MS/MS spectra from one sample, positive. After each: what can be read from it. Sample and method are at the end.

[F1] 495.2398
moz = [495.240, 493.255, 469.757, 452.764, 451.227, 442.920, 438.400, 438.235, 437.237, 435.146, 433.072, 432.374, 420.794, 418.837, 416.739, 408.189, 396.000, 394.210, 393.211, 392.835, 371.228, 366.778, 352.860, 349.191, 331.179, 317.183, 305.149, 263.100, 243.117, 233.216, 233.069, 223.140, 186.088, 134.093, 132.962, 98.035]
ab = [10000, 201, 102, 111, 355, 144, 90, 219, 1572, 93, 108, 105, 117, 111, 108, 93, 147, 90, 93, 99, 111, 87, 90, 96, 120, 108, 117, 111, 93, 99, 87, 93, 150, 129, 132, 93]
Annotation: Best ion formula, uncertain: C20H40NaO12+. A better scan would help confirm this. RT = 0.6 min.
Annotated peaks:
  243.117 = C19H15+
  371.228 = C16H35O9+
  495.240 = C20H40NaO12+ precursor

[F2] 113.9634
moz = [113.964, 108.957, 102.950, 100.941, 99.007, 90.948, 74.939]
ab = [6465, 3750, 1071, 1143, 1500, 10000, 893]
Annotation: Likely inorganic or metal-containing ion. RT = 0.7 min

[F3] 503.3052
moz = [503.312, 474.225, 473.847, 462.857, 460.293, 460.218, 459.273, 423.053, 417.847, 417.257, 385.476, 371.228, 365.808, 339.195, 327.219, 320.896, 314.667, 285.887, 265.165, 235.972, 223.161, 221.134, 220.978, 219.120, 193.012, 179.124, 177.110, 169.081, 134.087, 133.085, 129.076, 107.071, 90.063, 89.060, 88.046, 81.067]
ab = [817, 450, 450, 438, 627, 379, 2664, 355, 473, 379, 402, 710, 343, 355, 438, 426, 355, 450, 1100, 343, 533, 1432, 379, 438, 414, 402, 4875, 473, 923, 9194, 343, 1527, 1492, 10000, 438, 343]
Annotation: Likely undecaethylene glycol, OCCOCCOCCOCCOCCOCCOCCOCCOCCOCCOCCO (C22H46O12, [M+H]+). A better scan would help confirm this. RT = 0.7 min.
Annotated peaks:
  89.060 = C4H9O2+
  107.071 = C4H11O3+
  133.085 = C6H13O3+
  193.012 = C9H5O5+
  265.165 = C12H25O6+
  371.228 = C16H35O9+
Candidates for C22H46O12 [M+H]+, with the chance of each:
  undecaethylene glycol, OCCOCCOCCOCCOCCOCCOCCOCCOCCOCCOCCO (76%)
  none of these (24%)

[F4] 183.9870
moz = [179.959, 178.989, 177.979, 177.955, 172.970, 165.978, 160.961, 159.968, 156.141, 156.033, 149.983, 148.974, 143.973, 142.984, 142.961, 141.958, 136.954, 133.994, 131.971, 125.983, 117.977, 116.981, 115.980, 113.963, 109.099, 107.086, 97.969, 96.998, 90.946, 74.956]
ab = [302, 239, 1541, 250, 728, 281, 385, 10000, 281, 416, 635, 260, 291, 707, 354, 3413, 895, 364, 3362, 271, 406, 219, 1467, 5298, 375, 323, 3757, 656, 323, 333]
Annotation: Likely inorganic or metal-containing ion. RT = 0.7 min

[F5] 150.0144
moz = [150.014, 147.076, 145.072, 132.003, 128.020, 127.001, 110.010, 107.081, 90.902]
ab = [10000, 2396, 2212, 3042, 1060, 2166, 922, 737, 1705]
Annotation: Mass differences fit H2O to 132.003. RT = 1.4 min

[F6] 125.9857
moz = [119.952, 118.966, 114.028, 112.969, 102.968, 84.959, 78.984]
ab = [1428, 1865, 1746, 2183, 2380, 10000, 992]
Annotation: Likely inorganic or metal-containing ion. RT = 1.6 min

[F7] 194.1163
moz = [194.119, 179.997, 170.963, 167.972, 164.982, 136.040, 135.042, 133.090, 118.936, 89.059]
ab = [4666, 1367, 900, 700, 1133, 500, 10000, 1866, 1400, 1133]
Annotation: Composition C11H16NO2+; not identified further. A better scan would help confirm this. Much of the strong signal is not assigned to this ion. RT = 1.7 min

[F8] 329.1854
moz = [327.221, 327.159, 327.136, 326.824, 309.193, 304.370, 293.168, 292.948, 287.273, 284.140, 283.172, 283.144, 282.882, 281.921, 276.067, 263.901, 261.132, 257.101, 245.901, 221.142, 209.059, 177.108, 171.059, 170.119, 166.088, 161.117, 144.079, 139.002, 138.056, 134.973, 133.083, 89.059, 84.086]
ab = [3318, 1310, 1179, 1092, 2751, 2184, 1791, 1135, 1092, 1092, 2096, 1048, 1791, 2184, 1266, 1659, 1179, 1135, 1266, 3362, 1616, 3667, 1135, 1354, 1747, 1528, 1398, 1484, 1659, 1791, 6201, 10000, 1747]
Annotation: Best ion formula, uncertain: C19H25N2O3+. Much of the strong signal is not assigned to this ion. RT = 2.0 min

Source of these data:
Species: Homo sapiens
MS platform: maXis
Study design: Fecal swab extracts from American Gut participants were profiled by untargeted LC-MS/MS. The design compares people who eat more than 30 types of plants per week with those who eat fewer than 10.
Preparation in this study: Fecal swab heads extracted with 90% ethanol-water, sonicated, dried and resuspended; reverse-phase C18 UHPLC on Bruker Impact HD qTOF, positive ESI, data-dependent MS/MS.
Extract: 90% ethanol-water
Material: feces (swab extract)
Study: AMG Veg 500 09222016
